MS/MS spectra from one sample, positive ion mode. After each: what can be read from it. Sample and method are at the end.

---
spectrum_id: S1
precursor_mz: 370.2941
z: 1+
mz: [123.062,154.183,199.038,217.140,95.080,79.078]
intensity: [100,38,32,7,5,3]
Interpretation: Tentative composition C21H40NO4+. A better scan would help confirm this. Retention 1.5 min.

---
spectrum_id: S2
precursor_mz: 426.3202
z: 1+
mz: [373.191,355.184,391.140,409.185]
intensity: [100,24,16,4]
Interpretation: Composition C24H44NO5+; not identified further. A better scan would help confirm this. Some main peaks are unassigned, so the spectrum may be mixed. Retention 3.1 min.

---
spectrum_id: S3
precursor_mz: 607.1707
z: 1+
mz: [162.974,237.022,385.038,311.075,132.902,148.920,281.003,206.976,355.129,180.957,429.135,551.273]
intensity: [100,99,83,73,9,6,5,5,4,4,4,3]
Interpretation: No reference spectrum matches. Formula candidates: C31H31N2O9S+ 0.11. Retention 16.4 min.

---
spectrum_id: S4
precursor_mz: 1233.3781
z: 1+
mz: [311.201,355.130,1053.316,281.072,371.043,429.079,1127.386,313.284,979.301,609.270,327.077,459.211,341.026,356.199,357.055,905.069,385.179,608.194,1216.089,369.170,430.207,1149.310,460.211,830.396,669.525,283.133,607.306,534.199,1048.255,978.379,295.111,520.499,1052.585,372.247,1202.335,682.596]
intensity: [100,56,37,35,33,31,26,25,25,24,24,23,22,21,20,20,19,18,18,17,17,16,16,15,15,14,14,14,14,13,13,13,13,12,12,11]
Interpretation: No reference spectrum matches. No confident formula. Precursor loses CH5N to 1202.335, C6H12O6 to 1053.316. Retention 25.4 min.

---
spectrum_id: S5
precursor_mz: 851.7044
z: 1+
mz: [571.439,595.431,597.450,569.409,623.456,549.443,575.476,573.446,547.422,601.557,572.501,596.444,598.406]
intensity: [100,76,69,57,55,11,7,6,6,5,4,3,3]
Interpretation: Composition C53H96NaO6+; not identified further. A better scan would help confirm this. Retention 27.0 min.

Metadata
Sample origin: Homo sapiens
Acquired on: LTQ Velos ETD
Study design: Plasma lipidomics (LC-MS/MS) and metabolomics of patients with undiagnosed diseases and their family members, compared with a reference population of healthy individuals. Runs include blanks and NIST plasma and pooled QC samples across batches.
Method: LC-MS/MS lipidomics, positive mode
Clinical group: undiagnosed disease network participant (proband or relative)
Material: blood plasma
Project: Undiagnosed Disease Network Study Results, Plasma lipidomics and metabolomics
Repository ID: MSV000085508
